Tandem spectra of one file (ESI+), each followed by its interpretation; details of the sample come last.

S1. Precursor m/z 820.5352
> 184.0755 100 C12H10NO+
> 177.1154 17 C11H15NO+•
> 147.1043 17 C10H13N+•
> 249.1741 8
> 199.0993 8
> 267.0468 7
> 186.0776 7
> 89.0644 7
> 204.1705 7
> 447.2589 7
> 189.1597 7
> 191.1261 6
> 201.1492 6 C11H21O3+
> 185.0750 6
> 161.1233 6
> 140.0658 6
> 149.1244 6
> 449.1487 6
> 143.1093 5
> 217.0836 5
> 818.5499 5
> 186.8862 5
Tentative composition C44H80NNaO9P+. This ion alone may not settle the call. tR 514 s.

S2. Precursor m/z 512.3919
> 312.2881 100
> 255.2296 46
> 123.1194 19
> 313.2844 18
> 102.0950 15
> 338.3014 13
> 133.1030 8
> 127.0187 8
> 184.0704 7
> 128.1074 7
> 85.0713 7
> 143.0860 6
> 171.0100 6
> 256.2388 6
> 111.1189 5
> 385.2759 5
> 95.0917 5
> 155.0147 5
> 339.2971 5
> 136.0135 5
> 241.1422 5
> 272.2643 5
Tentative composition C29H54NO6+. tR 437 s.

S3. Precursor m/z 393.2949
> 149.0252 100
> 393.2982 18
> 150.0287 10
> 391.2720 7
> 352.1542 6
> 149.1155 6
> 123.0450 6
Tentative composition C22H42NaO4+. A better scan would help confirm this. Some main peaks are unassigned, so the spectrum may be mixed. tR 575 s.

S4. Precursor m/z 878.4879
> 810.5012 100
> 811.5105 38 C47H74NO8P+•
> 812.5083 16
> 808.4907 15
> 809.5907 12
> 809.4775 10
> 277.1405 8 C14H22NaO4+
> 808.5592 8
> 313.2719 8 C19H37O3+
> 233.1956 8
> 184.0735 7
> 530.2712 7
> 208.0069 7
> 529.2665 7
> 813.5300 7
> 761.5107 6
> 685.3594 6
> 109.1013 6 C8H13+
> 485.2209 6
> 618.3096 6
> 690.3314 6
> 354.1970 6
Tentatively the lipid PS 42:10 (C48H74NO10P, [M+Na]+). A better scan would help confirm this. tR 789 s.

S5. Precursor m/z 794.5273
> 184.0749 100
> 133.0860 24
> 191.1293 22 C9H19O4+
> 177.1139 21
> 185.0778 21
> 87.0510 19
> 735.4539 16
> 146.9859 13
> 792.5628 13
> 249.1676 12
> 611.4708 12
> 103.0802 11
> 737.4791 11 C41H70O9P+ loss of C3H7N
> 794.5237 11
> 612.4641 10
> 736.4529 9 C40H67NO9P+ loss of C4H10
> 373.2142 8
> 131.0904 8
> 148.1079 8
> 147.1160 8 C11H15+
> 349.1262 7
> 124.0839 7
Tentative composition C44H77NO9P+. tR 535 s.

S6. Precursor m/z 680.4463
> 184.0757 100 C12H10NO+
> 185.0750 19
> 323.1947 14
> 323.1471 8 C17H23O6+
> 211.0932 8
> 86.1013 7
> 680.4448 7 C34H67NO10P+ (precursor)
> 416.9920 6
> 193.1582 6 C13H21O+
> 197.0740 5
> 263.1843 5 C13H27O5+
> 283.1206 5
> 243.8900 5
> 381.1904 5
> 164.0799 5
> 255.1212 5 C13H19O5+
Tentative composition C34H67NO10P+. tR 476 s.

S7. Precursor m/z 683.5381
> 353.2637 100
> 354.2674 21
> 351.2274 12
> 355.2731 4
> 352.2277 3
The ion is C38H76NaO8+. A better scan would help confirm this. tR 492 s.

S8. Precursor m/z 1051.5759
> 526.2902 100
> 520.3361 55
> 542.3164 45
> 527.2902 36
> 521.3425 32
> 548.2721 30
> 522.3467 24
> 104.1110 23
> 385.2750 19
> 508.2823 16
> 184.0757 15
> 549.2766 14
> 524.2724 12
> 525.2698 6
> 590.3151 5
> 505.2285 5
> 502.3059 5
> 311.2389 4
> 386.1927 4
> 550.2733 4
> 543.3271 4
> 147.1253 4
Tentative composition C54H89N2O14P2+. Some main peaks are unassigned, so the spectrum may be mixed. tR 382 s.

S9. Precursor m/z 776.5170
> 184.0740 100 C5H15NO4P+
> 146.9840 28 C4H4O4P+
> 776.5187 12 C44H75NO8P+ (precursor)
> 593.4479 9
> 133.0922 9
> 717.4484 8 C41H66O8P+ loss of C3H9N
> 597.4778 5
> 191.1253 4
> 89.0605 4
> 205.1482 4
> 177.1174 4
> 718.4501 4
> 147.1043 4
> 594.4460 4
> 571.4773 3
> 184.8890 3
> 185.0736 3
> 249.1663 3
> 386.2761 3
> 397.1822 3
> 101.0655 3
> 231.0567 3
Probably PC 36:7, C44H74NO8P, as [M+H]+. tR 534 s.

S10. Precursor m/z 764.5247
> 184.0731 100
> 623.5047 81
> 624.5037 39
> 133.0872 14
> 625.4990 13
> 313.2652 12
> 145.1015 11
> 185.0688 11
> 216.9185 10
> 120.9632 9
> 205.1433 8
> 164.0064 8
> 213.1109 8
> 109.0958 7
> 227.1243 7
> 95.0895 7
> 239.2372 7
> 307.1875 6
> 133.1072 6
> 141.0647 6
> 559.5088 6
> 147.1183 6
Small ions: 147.1183 C11H15+, 145.1015 C11H13+. No formula scored well. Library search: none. tR 606 s.

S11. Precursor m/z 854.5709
> 184.0733 100 C5H15NO4P+
> 133.0934 22
> 191.1255 20
> 784.4791 18
> 177.1106 13
> 854.5800 11 C50H81NO8P+ (precursor)
> 89.0657 9
> 189.1512 9
> 185.0802 8 C9H13O4+
> 380.9445 8
> 270.9829 7
> 161.1195 7
> 166.0952 7
> 312.0358 6
> 295.1875 6
> 145.0858 6 C7H13O3+
> 213.1110 6 C11H17O4+
> 121.0593 6
> 209.1261 6
> 603.4015 6
> 669.4832 6 C38H70O7P+ loss of C12H11NO
> 670.4986 6
Tentative composition C50H81NO8P+. A better scan would help confirm this. tR 560 s.

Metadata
Organism: Mus musculus
Acquired on: maXis 4G
Material: gallbladder
Extract: methanol-water (7:3)
Treatment: taurocholic acid gavage
Study: Bile acids gavage experiment
Tags: bile acids, mice
